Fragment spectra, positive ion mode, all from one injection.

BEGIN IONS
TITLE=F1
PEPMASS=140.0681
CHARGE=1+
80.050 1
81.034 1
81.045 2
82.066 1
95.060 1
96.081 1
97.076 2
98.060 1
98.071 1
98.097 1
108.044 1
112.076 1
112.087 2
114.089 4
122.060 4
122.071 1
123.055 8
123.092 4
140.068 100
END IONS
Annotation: Composition C5H11NNaO2+; not identified further. Another ion of the same compound would help confirm this. Retention time: 19 s.

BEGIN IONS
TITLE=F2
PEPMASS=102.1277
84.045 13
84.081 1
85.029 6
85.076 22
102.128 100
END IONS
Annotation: Best ion formula, uncertain: C6H16N+. Retention time: 24 s.

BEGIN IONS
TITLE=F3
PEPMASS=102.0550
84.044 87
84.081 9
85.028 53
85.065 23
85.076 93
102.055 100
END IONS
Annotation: Likely formula C4H7NO2 ([M+H]+, ion C4H8NO2+). Confidence 0.92. Retention time: 22 s.
Peak assignments: m/z 84.044 C4H6NO+ | m/z 85.028 C4H5O2+ | m/z 102.055 C4H8NO2+ precursor
Ranked candidates: 4-aminobut-2-enoic acid, NCC=CC(=O)O as [M+H]+ (8%) | .gamma.-Amino-.beta.-hydroxybutyric acid, NCC(O)CC(=O)O as [M+H-H2O]+ (6%) | 2-aminocyclopropane-1-carboxylic acid, NC1CC1C(=O)O as [M+H]+ (4%) | not listed (82%)

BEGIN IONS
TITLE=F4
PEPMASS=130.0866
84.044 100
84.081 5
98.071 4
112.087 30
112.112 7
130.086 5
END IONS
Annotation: Likely formula C6H11NO2 ([M+H]+, ion C6H12NO2+). Confidence 0.85. Retention time: 23 s.
Peak assignments: m/z 84.044 C4H6NO+ | m/z 84.081 C5H10N+ | m/z 130.086 C6H12NO2+ precursor

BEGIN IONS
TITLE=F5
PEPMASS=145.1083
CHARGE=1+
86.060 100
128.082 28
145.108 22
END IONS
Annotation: Likely 4-guanidinobutanamide, NC(=O)CCCN=C(N)N (C5H12N4O, [M+H]+). Class: Carboxylic acids and derivatives. Confidence 0.86. Retention time: 18 s.
Peak assignments: m/z 86.060 C4H8NO+ | m/z 128.082 C5H10N3O+ | m/z 145.108 C5H13N4O+ precursor
Ranked candidates for C5H12N4O [M+H]+: 4-guanidinobutanamide, NC(=O)CCCN=C(N)N (86%) | 4-(hydrazinylmethylideneamino)butanamide, NN=CNCCCC(N)=O (4%) | not listed (10%)

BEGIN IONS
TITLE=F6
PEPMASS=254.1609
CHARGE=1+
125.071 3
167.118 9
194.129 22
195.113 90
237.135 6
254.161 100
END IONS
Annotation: [M+H]+ of C11H19N5O2; a weak lead is Verpacamide A, NC(N)=NCCCC1NC(=O)C2CCCN2C1=O or something close to it. Class: Carboxylic acids and derivatives. Confidence 0.60. Retention time: 25 s.
Peak assignments: m/z 167.118 C9H15N2O+ | m/z 194.129 C10H16N3O+ | m/z 195.113 C10H15N2O2+ | m/z 237.135 C11H17N4O2+ | m/z 254.161 C11H20N5O2+ precursor
Ranked candidates for C11H19N5O2 [M+H]+: Verpacamide A, NC(N)=NCCCC1NC(=O)C2CCCN2C1=O (60%) | not listed (40%)

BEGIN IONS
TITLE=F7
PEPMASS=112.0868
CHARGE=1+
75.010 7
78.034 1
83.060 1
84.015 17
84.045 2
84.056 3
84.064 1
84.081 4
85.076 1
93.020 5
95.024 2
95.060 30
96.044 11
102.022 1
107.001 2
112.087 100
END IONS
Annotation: Composition C5H10N3+; not identified further. A better scan would help confirm this. Retention time: 21 s.

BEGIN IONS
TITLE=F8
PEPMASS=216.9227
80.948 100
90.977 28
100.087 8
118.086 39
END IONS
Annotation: Probably not a sample metabolite as such: salt cluster ion, C2O2ClF3Na3+. Confidence 0.97. Retention time: 19 s.

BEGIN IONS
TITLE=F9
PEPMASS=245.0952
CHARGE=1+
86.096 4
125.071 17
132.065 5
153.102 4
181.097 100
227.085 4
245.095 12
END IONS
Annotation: [M+H]+ of C10H16N2O3S; a weak lead is Cyclo(L-Pro-OMet), C[S+]([O-])CCC1NC(=O)C2CCCN2C1=O or something close to it. Class: Carboxylic acids and derivatives. Confidence 0.61. Retention time: 25 s.
Peak assignments: m/z 125.071 C6H9N2O+ | m/z 132.065 C5H10NO3+ | m/z 181.097 C9H13N2O2+ | m/z 227.085 C10H15N2O2S+ | m/z 245.095 C10H17N2O3S+ precursor
Ranked candidates for C10H16N2O3S [M+H]+: Cyclo(L-Pro-OMet), C[S+]([O-])CCC1NC(=O)C2CCCN2C1=O (61%) | not listed (39%)

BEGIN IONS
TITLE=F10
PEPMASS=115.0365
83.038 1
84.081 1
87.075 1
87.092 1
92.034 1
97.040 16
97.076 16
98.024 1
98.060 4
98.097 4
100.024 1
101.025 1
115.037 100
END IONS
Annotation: Best ion formula, uncertain: C3H8NaO3+. Retention time: 18 s.

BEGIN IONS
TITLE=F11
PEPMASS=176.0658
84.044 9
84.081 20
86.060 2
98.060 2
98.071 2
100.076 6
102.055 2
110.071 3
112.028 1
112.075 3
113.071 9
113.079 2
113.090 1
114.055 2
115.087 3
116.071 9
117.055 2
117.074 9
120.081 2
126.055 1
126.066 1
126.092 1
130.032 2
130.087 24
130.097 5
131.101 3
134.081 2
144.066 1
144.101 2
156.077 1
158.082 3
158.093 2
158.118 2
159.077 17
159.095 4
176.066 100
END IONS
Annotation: Best ion formula, uncertain: C5H10N3O4+. This spectrum alone may not be enough to confirm it. Retention time: 22 s.

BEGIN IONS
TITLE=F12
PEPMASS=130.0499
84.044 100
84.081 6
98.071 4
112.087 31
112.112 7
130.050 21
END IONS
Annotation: Likely Pyroglutamic acid, O=C1CCC(C(=O)O)N1 (C5H7NO3, [M+H]+). Confidence 0.76. Retention time: 23 s.
Peak assignments: m/z 84.044 C4H6NO+ | m/z 130.050 C5H8NO3+ precursor
Ranked candidates: Pyroglutamic acid, O=C1CCC(C(=O)O)N1 as [M+H]+ (76%) | glutamic acid, NC(CCC(=O)O)C(=O)O as [M+H-H2O]+ (5%) | not listed (19%)

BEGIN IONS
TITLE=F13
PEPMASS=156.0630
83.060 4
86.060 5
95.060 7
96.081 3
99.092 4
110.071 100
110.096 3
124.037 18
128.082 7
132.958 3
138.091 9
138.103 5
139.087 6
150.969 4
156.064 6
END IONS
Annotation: Best ion formula, uncertain: C5H11NNaO3+. Another ion of the same compound would help confirm this. Retention time: 22 s.

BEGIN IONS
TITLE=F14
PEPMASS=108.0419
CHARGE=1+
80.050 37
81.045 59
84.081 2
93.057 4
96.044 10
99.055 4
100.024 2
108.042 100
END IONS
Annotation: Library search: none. No formula scored well. Retention time: 21 s.

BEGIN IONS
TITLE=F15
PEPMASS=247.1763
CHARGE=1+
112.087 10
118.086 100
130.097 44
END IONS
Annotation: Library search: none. Tentative formulas, best first: C10H23N4O3+ (89% of fragment height). If right, neutral C10H22N4O3, [M+H]+. If C10H23N4O3+: assigned ions: 130.097 C5H12N3O+, 118.086 C5H12NO2+, 112.087 C5H10N3+. Retention time: 20 s.

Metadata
Source: Homo sapiens
Instrument: Q Exactive
Preparation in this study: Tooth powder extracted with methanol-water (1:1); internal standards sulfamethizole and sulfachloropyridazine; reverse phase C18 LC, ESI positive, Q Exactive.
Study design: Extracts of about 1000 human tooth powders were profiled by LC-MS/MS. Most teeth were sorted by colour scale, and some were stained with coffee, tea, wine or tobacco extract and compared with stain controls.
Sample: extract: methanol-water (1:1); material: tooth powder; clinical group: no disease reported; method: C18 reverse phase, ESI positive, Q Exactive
Dataset: phase2 1000 teeth
Accession: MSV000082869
